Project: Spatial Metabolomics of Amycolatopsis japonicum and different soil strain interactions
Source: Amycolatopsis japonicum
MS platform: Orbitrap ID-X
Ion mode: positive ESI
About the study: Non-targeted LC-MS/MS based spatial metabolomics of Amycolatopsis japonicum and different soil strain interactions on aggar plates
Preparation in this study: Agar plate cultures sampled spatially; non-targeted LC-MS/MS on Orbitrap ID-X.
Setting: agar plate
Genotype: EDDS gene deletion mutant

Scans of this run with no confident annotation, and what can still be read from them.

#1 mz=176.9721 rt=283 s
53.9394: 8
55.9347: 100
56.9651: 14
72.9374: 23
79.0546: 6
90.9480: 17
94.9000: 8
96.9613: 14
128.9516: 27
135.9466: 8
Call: Reads as inorganic or metal-containing ion. Estimated probability 0.80.

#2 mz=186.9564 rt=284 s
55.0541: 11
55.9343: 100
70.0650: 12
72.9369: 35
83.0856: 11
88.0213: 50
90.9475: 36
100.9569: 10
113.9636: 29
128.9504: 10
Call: Reads as inorganic or metal-containing ion. Estimated probability 0.80.

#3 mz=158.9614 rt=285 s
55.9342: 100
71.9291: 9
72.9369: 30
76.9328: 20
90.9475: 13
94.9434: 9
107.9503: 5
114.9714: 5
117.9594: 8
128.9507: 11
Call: Reads as inorganic or metal-containing ion. Estimated probability 0.80.

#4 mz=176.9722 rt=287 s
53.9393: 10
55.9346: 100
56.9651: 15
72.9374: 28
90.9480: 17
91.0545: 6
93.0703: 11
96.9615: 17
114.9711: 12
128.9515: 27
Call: Reads as inorganic or metal-containing ion. Estimated probability 0.80.

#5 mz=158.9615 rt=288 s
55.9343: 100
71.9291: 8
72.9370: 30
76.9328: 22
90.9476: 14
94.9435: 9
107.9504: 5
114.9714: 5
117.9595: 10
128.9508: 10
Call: Reads as inorganic or metal-containing ion. Estimated probability 0.80.

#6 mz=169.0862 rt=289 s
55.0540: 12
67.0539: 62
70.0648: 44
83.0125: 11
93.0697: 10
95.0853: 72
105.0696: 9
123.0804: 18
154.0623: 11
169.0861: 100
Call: Losses from the precursor: CH2O2 to 123.0804, CH2O2 + H2O to 105.0696, C2H2O3 to 95.0853. Low-mass fragments fit 123.0804 C8H11O+, 105.0696 C8H9+, 95.0853 C7H11+, 93.0697 C7H9+, 83.0125 C4H3O2+, 67.0539 C5H7+, 55.0540 C4H7+. No formula scored well. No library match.

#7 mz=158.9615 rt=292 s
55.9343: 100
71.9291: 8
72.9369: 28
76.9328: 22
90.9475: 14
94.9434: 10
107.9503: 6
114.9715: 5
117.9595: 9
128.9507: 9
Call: Reads as inorganic or metal-containing ion. Estimated probability 0.80.

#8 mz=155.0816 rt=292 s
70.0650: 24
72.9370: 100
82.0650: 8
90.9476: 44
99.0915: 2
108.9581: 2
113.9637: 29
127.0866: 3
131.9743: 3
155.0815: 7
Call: Tentative composition C7H11N2O2+. Some main peaks are unassigned, so the spectrum may be mixed.

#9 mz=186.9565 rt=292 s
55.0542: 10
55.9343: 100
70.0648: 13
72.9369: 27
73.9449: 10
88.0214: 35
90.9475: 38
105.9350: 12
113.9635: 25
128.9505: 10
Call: Reads as inorganic or metal-containing ion. Estimated probability 0.80.

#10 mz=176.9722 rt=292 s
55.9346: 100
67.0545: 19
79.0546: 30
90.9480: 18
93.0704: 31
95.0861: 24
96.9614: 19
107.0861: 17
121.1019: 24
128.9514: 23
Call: Reads as inorganic or metal-containing ion. Estimated probability 0.80.

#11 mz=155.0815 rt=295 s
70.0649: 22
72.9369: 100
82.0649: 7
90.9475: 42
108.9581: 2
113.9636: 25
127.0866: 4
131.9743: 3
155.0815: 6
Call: Tentative composition C7H11N2O2+. Some main peaks are unassigned, so the spectrum may be mixed.

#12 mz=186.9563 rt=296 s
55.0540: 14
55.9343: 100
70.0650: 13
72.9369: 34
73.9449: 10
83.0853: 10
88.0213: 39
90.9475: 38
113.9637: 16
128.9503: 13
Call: Reads as inorganic or metal-containing ion. Estimated probability 0.80.

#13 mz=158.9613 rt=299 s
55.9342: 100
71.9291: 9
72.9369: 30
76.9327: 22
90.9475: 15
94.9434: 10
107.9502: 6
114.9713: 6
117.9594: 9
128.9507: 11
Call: Reads as inorganic or metal-containing ion. Estimated probability 0.80.

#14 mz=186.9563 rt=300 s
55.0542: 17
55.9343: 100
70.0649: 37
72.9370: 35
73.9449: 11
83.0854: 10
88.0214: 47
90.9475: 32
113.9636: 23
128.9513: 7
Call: Reads as inorganic or metal-containing ion. Estimated probability 0.80.

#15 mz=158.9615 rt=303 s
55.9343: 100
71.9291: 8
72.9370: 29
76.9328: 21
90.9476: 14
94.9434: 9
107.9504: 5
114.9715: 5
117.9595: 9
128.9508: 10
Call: Reads as inorganic or metal-containing ion. Estimated probability 0.80.

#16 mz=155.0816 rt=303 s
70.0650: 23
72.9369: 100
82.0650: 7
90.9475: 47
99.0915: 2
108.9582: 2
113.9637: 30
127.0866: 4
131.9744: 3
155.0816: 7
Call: Tentative composition C7H11N2O2+. Some main peaks are unassigned, so the spectrum may be mixed.

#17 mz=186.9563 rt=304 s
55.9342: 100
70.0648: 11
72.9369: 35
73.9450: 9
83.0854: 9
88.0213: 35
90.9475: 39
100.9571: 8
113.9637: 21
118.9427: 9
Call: Reads as inorganic or metal-containing ion. Estimated probability 0.80.

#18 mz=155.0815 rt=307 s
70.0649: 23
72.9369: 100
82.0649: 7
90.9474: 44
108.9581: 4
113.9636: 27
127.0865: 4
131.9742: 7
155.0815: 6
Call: Composition C7H11N2O2+; not identified further. Some main peaks are unassigned, so the spectrum may be mixed.

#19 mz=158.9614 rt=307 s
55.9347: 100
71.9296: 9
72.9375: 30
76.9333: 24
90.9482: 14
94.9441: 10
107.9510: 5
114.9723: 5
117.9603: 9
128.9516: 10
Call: Reads as inorganic or metal-containing ion. Estimated probability 0.80.

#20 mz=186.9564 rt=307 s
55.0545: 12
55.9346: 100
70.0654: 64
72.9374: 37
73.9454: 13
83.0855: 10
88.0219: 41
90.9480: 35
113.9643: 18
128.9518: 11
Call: Reads as inorganic or metal-containing ion. Estimated probability 0.80.

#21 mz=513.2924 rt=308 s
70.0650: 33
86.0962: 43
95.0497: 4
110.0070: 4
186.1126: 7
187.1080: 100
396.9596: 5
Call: Low-mass fragments fit 86.0962 C5H12N+, 70.0650 C4H8N+. Commonly read as 86.0962 (leucine or isoleucine immonium), 70.0650 (proline immonium), though other structures fit. No formula scored well. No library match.

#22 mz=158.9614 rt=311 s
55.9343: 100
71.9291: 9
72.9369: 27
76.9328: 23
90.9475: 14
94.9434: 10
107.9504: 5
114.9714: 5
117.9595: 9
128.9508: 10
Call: Reads as inorganic or metal-containing ion. Estimated probability 0.80.

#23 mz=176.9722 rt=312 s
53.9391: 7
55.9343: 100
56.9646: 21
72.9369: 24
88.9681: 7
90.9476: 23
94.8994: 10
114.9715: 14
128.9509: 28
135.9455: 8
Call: Reads as inorganic or metal-containing ion. Estimated probability 0.80.

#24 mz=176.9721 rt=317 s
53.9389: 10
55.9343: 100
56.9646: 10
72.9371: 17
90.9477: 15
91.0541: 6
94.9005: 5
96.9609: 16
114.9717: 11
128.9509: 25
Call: Reads as inorganic or metal-containing ion. Estimated probability 0.80.

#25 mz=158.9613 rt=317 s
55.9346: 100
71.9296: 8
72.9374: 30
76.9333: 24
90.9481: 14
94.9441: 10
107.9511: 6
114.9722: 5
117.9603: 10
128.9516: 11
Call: Reads as inorganic or metal-containing ion. Estimated probability 0.80.

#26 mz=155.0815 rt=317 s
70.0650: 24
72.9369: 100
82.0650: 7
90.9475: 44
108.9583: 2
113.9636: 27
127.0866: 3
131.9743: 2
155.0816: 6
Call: Tentative composition C7H11N2O2+. Some main peaks are unassigned, so the spectrum may be mixed.

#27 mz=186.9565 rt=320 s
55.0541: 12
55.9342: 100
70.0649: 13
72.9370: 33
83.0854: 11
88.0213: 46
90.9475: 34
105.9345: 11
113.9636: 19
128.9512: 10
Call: Reads as inorganic or metal-containing ion. Estimated probability 0.80.

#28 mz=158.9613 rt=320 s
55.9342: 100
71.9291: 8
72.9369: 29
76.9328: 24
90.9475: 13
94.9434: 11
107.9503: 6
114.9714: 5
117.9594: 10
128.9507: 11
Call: Reads as inorganic or metal-containing ion. Estimated probability 0.80.

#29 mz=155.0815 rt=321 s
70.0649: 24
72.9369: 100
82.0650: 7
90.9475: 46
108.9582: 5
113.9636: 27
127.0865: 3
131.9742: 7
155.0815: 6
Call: Tentative composition C7H11N2O2+. Some main peaks are unassigned, so the spectrum may be mixed.

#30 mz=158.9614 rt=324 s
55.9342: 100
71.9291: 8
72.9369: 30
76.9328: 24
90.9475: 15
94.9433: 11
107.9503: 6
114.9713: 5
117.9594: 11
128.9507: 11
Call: Reads as inorganic or metal-containing ion. Estimated probability 0.80.
